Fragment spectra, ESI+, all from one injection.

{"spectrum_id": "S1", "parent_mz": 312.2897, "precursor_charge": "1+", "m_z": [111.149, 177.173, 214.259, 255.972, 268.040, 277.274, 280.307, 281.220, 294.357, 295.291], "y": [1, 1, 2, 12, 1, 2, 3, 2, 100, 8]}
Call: Best ion formula, uncertain: C19H38NO2+. Much of the strong signal is not assigned to this ion. Retention time: 22.6 min.

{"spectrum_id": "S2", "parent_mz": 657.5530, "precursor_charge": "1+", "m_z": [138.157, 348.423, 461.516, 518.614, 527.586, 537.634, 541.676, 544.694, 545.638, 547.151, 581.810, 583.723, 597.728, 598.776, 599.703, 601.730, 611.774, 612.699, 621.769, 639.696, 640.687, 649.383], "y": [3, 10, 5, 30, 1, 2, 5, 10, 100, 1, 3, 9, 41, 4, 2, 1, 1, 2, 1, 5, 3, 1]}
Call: Reads as inorganic or metal-containing ion. A better scan would help confirm this. Retention time: 22.9 min.

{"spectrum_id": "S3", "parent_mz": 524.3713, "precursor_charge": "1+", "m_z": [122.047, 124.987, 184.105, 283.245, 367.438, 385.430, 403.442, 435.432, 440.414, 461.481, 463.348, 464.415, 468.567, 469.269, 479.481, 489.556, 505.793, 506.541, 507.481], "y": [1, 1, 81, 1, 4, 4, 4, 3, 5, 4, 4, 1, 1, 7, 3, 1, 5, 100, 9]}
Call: Best ion formula, uncertain: C26H55NO7P+. A better scan would help confirm this. Much of the strong signal is not assigned to this ion. Retention time: 23.7 min.

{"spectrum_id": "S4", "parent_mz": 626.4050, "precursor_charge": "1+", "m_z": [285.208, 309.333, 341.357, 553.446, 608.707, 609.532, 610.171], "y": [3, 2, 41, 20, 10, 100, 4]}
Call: Ion formula C37H56NO7+; adduct and structure open. A better scan would help confirm this. Much of the strong signal is not assigned to this ion. Retention time: 22.8 min.

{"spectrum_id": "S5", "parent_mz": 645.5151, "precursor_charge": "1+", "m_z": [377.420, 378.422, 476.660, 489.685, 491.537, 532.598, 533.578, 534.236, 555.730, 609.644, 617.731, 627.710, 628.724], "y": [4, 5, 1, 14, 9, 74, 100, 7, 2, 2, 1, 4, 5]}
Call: Reads as inorganic or metal-containing ion. A better scan would help confirm this. Retention time: 23.0 min.

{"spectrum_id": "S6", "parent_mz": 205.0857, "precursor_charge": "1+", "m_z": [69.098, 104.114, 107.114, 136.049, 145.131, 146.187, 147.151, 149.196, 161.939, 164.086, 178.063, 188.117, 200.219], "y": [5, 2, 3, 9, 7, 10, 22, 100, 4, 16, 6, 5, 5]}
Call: Ion formula C12H13O3+; adduct and structure open. A better scan would help confirm this. Much of the strong signal is not assigned to this ion. Retention time: 23.0 min.

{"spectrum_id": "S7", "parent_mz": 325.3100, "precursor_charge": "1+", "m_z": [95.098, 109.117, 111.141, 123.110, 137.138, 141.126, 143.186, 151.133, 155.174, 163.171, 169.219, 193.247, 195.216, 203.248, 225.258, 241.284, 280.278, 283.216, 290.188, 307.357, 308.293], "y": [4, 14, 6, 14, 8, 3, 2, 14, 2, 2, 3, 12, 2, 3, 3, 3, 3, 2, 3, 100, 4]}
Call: Ion formula C21H41O2+; adduct and structure open. A better scan would help confirm this. Much of the strong signal is not assigned to this ion. Retention time: 22.8 min.

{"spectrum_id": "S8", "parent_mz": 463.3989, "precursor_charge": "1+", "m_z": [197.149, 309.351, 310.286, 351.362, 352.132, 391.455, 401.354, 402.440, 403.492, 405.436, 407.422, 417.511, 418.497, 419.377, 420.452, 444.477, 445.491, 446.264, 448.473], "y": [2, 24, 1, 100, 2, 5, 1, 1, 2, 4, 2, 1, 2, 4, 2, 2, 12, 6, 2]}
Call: Tentative formulas, best first: C26H55O6+ (score 0.14, explains 34%); C27H51N4O2+ (score 0.10, explains 44%). Retention time: 22.7 min.

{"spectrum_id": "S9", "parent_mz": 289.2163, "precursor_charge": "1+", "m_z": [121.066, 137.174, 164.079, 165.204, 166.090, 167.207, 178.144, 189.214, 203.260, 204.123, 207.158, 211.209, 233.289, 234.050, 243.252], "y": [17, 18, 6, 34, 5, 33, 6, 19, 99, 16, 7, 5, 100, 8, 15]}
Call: Ion formula C19H29O2+; adduct and structure open. A better scan would help confirm this. Much of the strong signal is not assigned to this ion. Retention time: 22.9 min.

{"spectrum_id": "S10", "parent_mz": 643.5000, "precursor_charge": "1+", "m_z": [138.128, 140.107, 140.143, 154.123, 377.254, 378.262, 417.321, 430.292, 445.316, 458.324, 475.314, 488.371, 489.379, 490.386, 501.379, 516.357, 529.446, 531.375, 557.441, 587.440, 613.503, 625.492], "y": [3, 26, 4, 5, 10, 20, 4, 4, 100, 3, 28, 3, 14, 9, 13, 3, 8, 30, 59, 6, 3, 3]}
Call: Reads as inorganic or metal-containing ion. A better scan would help confirm this. Retention time: 23.4 min.

{"spectrum_id": "S11", "parent_mz": 351.3232, "precursor_charge": "1+", "m_z": [109.101, 123.117, 127.073, 239.198, 351.323], "y": [1, 1, 16, 30, 100], "ann": ["", "", "", "C11H23N6+ (loss of C8H16)", "C19H39N6+ (precursor)"]}
Call: Likely formula C19H38N6 ([M+H]+, ion C19H39N6+). Retention time: 23.0 min.
Ranked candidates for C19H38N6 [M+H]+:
CC(C)(C)CC(C)(C)Nc1nc(N)nc(NC(C)(C)CC(C)(C)C)n1 (in silico): 18%
not listed: 82%

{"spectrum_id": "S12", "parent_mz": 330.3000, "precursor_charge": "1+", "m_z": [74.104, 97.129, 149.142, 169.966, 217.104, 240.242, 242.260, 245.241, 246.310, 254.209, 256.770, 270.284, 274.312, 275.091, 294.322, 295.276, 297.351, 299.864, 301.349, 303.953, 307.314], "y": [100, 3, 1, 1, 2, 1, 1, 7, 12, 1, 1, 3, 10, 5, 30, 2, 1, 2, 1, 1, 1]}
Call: Best ion formula, uncertain: C19H40NO3+. Much of the strong signal is not assigned to this ion. Retention time: 23.5 min.

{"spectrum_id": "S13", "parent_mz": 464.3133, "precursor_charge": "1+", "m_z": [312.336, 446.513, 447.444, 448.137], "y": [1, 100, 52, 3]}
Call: Ion formula C23H47NO6P+; adduct and structure open. A better scan would help confirm this. Much of the strong signal is not assigned to this ion. Retention time: 23.2 min.

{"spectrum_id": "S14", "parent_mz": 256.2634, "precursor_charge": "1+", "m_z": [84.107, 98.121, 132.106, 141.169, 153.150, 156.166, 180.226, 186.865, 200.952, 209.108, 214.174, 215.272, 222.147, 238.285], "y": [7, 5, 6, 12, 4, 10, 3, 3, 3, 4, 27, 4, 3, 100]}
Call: Ion formula C16H34NO+; adduct and structure open. A better scan would help confirm this. Much of the strong signal is not assigned to this ion. Retention time: 23.2 min.

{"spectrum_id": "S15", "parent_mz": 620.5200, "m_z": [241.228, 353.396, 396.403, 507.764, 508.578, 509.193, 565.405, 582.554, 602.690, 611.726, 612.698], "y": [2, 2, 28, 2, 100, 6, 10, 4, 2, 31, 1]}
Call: Reads as inorganic or metal-containing ion. A better scan would help confirm this. Retention time: 22.5 min.

{"spectrum_id": "S16", "parent_mz": 637.3052, "precursor_charge": "1+", "m_z": [147.117, 239.047, 295.109, 337.024, 393.086, 469.117, 525.180, 581.242, 637.304], "y": [1, 1, 1, 6, 15, 4, 38, 100, 14], "ann": ["", "", "", "C11H15O8P2+", "C15H23O8P2+", "C21H27O8P2+ (loss of C12H24)", "C25H35O8P2+ (loss of C8H16)", "C29H43O8P2+ (loss of C4H8)", "C33H51O8P2+ (precursor)"]}
Call: Best ion formula, uncertain: C33H51O8P2+. This ion alone may not settle the call. Retention time: 23.8 min.

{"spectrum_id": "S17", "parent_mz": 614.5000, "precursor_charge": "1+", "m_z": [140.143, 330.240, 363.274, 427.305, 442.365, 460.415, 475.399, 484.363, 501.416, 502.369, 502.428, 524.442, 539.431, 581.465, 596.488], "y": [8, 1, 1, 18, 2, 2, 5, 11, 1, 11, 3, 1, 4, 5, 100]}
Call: Tentative formulas, best first: C35H68NO7+ (score 0.87, explains 92%). If right, neutral C35H67NO7, [M+H]+. If C35H68NO7+: fragments: 596.488 C35H66NO6+, 484.363 C27H50NO6+, 475.399 C27H55O6+, 427.305 C24H43O6+, 140.143 C9H18N+. Precursor loses H2O to 596.488. Retention time: 23.7 min.

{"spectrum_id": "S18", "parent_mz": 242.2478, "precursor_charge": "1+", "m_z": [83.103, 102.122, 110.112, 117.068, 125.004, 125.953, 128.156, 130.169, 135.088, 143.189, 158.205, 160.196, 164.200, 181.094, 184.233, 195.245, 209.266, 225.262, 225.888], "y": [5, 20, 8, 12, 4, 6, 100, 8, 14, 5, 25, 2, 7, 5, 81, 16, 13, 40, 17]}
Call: Best ion formula, uncertain: C15H32NO+. Much of the strong signal is not assigned to this ion. Retention time: 23.3 min.

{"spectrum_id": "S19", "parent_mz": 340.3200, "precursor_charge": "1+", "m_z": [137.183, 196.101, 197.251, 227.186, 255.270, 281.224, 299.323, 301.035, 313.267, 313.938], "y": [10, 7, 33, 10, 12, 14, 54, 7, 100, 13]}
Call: Best ion formula, uncertain: C21H42NO2+. Much of the strong signal is not assigned to this ion. Retention time: 22.8 min.

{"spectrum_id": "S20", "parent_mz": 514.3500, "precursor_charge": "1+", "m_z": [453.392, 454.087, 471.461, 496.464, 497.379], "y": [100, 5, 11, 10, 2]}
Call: Best ion formula, uncertain: C24H53NO8P+. A better scan would help confirm this. Much of the strong signal is not assigned to this ion. Retention time: 23.0 min.

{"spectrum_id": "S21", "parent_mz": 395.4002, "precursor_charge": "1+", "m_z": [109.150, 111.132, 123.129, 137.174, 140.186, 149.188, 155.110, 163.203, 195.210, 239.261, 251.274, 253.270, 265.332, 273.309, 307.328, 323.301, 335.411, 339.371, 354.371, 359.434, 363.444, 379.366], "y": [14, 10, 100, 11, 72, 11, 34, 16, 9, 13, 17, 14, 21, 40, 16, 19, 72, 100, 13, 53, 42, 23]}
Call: Ion formula C25H51N2O+; adduct and structure open. A better scan would help confirm this. Much of the strong signal is not assigned to this ion. Retention time: 22.6 min.

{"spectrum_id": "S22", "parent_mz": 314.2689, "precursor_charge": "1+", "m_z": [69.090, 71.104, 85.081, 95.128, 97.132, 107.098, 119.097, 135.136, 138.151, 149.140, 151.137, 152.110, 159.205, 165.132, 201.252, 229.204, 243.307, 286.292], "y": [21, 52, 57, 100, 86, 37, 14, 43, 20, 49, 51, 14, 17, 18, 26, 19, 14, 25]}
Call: Best ion formula, uncertain: C18H36NO3+. Much of the strong signal is not assigned to this ion. Retention time: 23.4 min.

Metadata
Species: Homo sapiens
Mass spectrometer: LTQ Orbitrap Velos
Sample: method: lipidomics LC-MS/MS positive mode, HSS T3 column, LTQ Orbitrap Velos; material: primary human airway epithelial cells; treatment: mock infection; time: 24 h
Dataset: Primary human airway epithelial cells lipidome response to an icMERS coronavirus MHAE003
